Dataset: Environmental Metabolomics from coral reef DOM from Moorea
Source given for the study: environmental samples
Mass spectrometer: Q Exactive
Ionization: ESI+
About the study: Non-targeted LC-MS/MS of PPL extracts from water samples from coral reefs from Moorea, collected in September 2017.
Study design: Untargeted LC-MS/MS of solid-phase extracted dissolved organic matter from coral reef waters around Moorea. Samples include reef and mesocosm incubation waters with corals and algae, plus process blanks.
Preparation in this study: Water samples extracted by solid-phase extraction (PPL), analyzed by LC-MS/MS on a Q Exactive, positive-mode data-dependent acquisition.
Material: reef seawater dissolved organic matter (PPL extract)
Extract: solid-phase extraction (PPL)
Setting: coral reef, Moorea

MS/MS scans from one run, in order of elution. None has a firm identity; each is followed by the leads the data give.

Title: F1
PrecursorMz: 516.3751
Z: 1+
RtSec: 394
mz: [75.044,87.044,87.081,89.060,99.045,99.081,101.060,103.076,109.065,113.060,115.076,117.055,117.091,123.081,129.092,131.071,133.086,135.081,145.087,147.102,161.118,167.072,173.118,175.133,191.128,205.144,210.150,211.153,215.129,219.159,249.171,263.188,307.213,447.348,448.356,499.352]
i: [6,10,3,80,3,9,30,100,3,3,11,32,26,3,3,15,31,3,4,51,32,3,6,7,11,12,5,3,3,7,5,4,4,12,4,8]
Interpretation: Small ions: 173.118 C9H17O3+, 161.118 C8H17O3+, 147.102 C7H15O3+, 133.086 C6H13O3+, 131.071 C6H11O3+, 117.091 C6H13O2+, 117.055 C5H9O3+, 115.076 C6H11O2+, 103.076 C5H11O2+, 101.060 C5H9O2+, 99.081 C6H11O+, 89.060 C4H9O2+, 87.044 C4H7O2+, 75.044 C3H7O2+. Possible markers: 133.086 (polyethylene glycol unit), 89.060 (polyethylene glycol unit). No confident formula. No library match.

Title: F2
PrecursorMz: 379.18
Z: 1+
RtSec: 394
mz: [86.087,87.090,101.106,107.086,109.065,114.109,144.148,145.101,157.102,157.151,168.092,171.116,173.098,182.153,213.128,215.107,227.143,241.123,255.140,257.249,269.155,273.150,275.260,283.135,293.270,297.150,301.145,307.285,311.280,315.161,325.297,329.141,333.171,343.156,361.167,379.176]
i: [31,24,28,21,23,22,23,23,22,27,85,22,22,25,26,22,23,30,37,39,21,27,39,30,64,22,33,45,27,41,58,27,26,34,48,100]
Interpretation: Small ions: 145.101 C11H13+, 109.065 C7H9O+. No confident formula. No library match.

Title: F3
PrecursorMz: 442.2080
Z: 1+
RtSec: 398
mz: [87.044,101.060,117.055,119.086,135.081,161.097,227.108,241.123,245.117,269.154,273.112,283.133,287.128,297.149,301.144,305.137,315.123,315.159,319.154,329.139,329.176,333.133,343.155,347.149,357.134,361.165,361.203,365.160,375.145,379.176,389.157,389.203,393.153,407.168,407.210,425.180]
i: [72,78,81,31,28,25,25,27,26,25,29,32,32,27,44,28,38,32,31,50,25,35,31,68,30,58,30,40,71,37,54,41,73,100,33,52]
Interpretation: Small ions: 135.081 C9H11O+, 119.086 C9H11+, 117.055 C5H9O3+, 101.060 C5H9O2+, 87.044 C4H7O2+. No confident formula. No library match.

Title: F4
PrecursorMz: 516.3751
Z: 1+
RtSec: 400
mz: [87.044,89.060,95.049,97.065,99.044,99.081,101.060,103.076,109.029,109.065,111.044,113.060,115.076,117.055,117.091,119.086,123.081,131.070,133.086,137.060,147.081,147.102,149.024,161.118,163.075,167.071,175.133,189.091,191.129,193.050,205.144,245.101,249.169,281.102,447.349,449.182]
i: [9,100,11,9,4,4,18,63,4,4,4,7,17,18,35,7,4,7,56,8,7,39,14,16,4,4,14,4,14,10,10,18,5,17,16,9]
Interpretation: Small ions: 161.118 C8H17O3+, 147.102 C7H15O3+, 137.060 C8H9O2+, 133.086 C6H13O3+, 131.070 C6H11O3+, 119.086 C9H11+, 117.091 C6H13O2+, 117.055 C5H9O3+, 115.076 C6H11O2+, 113.060 C6H9O2+, 103.076 C5H11O2+, 101.060 C5H9O2+, 97.065 C6H9O+, 95.049 C6H7O+, 89.060 C4H9O2+, 87.044 C4H7O2+. Possible markers: 133.086 (polyethylene glycol unit), 89.060 (polyethylene glycol unit). No confident formula. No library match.

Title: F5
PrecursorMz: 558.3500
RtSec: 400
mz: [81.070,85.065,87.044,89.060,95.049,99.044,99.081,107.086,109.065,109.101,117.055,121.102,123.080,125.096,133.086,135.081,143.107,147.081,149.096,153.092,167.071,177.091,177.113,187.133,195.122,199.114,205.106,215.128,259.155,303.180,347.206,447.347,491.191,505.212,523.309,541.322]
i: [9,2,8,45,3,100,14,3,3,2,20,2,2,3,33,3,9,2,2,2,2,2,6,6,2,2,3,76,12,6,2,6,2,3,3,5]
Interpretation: Small ions: 143.107 C8H15O2+, 133.086 C6H13O3+, 117.055 C5H9O3+, 99.081 C6H11O+, 99.044 C5H7O2+, 89.060 C4H9O2+, 87.044 C4H7O2+, 81.070 C6H9+. Possible markers: 133.086 (polyethylene glycol unit), 89.060 (polyethylene glycol unit). No confident formula. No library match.

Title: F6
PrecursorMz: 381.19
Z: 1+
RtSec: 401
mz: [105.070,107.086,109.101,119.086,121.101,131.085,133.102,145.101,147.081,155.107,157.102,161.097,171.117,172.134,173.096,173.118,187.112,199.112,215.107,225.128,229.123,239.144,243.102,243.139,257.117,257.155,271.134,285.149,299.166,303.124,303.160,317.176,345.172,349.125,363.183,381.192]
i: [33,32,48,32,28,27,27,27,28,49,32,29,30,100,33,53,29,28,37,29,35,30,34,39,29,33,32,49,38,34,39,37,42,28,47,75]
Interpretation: Small ions: 172.134 C9H18NO2+, 171.117 C13H15+, 157.102 C12H13+, 155.107 C9H15O2+, 145.101 C11H13+, 133.102 C10H13+, 131.085 C10H11+, 121.101 C9H13+, 119.086 C9H11+, 109.101 C8H13+, 107.086 C8H11+, 105.070 C8H9+. No confident formula. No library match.

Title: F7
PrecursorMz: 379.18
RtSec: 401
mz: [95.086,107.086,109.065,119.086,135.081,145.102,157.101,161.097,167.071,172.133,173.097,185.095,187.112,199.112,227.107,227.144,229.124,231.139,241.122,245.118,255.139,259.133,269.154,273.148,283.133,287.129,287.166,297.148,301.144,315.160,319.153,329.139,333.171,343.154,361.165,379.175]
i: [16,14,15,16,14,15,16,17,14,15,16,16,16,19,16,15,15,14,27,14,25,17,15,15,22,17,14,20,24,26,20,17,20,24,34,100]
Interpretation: Probably not a sample metabolite as such: calcium adduct ion, CaC16H34NO4Cl+.

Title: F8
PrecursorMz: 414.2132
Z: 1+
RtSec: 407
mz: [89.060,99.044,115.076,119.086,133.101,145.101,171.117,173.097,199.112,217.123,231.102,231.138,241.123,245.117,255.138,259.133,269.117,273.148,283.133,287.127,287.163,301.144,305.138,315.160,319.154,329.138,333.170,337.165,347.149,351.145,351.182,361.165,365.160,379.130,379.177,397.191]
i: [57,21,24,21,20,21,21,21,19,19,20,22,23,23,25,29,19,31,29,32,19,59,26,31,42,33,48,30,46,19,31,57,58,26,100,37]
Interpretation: Small ions: 171.117 C13H15+, 145.101 C11H13+, 133.101 C10H13+, 119.086 C9H11+, 115.076 C6H11O2+, 99.044 C5H7O2+, 89.060 C4H9O2+. Possible markers: 89.060 (polyethylene glycol unit). No confident formula. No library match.
